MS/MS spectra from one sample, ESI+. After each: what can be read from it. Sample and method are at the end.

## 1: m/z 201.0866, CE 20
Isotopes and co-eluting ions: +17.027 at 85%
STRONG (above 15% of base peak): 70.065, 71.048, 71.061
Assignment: Ion formula probably C8H13N2O4+. Another ion of the same compound would help confirm this. Confidence 0.85. Observed at 504 s.
Peak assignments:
  70.065 = C4H8N+
  71.048 = C4H7O+
  71.061 = C3H7N2+

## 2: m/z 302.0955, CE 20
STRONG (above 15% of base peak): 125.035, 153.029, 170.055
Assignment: Likely formula C11H15N3O7 ([M+H]+, ion C11H16N3O7+). Likely class: Pyrimidine nucleosides. Confidence 0.99. Observed at 511 s.
Ranked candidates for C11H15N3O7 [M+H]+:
  50% 5-Carbamoylmethyl uridine, NC(=O)Cc1cn(C2OC(CO)C(O)C2O)c(=O)[nH]c1=O
  50% other
Peak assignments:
  125.035 = C5H5N2O2+
  153.029 = C6H5N2O3+
  170.055 = C6H8N3O3+

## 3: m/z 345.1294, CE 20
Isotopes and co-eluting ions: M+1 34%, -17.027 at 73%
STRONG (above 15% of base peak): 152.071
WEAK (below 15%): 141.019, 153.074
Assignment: Acetaminophen glucuronide, CC(=O)Nc1ccc(OC2OC(C(=O)O)C(O)C(O)C2O)cc1 or a close isomer (C14H17NO8, [M+NH4]+). Likely class: Organooxygen compounds. Confidence 0.96. Observed at 513 s.
Ranked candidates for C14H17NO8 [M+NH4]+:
  96% Acetaminophen glucuronide, CC(=O)Nc1ccc(OC2OC(C(=O)O)C(O)C(O)C2O)cc1
  4% other
Peak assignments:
  141.019 = C6H5O4+
  152.071 = C8H10NO2+

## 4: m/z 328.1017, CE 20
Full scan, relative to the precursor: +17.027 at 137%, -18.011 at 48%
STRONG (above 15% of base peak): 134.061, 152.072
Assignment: Ion formula probably C14H18NO8+. Confidence 0.73. Observed at 514 s.
Peak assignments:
  134.061 = C8H8NO+
  152.072 = C8H10NO2+

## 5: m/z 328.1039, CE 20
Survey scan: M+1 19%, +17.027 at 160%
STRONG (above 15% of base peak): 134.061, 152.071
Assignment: Ion formula probably C14H18NO8+. Confidence 0.73. Observed at 516 s.
Peak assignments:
  134.061 = C8H8NO+
  152.071 = C8H10NO2+

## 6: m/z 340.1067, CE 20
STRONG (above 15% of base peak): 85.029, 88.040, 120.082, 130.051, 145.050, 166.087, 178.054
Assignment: Neutral losses: C6H10O5 to 178.054. By mass alone: 88.040 C3H6NO2+. Ranked ion formulas (unconfirmed): C12H22NO8S+ (100% of fragment height). Observed at 532 s.

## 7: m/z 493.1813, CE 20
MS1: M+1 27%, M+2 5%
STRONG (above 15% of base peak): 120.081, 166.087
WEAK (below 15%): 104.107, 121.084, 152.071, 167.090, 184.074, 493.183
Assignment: By mass alone: 104.107 C5H14NO+. Ranked ion formulas (unconfirmed): C23H29N2O10+ (92% of fragment height). Observed at 533 s.

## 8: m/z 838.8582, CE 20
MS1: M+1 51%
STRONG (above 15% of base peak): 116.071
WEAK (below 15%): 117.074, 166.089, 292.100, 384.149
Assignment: Likely multiply charged ion. Another ion of the same compound would help confirm this. Confidence 0.90. Observed at 540 s.

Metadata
Organism or sample type: Homo sapiens
Mass spectrometer: Bruker Impact II QqTOF
Material: serum
Clinical group: decompensated NAFLD-related cirrhosis
Method: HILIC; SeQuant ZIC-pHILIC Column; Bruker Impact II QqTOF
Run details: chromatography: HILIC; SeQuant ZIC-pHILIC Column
Study: Cirrhosis-related metabolomics study
